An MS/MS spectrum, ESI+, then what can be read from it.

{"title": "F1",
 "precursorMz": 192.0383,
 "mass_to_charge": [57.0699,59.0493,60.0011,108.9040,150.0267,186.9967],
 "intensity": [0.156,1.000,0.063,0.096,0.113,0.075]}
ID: Neutral losses: C2H2O to 150.0267. No formula scored well. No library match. Elutes at 10.7 min.

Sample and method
Organisms in the study include: Aspergillaceae sp., Meruliaceae sp.
MS platform: Q Exactive Plus
Preparation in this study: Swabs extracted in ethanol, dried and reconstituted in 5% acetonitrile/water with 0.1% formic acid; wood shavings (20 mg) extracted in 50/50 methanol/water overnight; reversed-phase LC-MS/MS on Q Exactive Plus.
Method: reverse phase LC-MS/MS, Q Exactive Plus
Material: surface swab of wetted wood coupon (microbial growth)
Extract: ethanol swab extract
Data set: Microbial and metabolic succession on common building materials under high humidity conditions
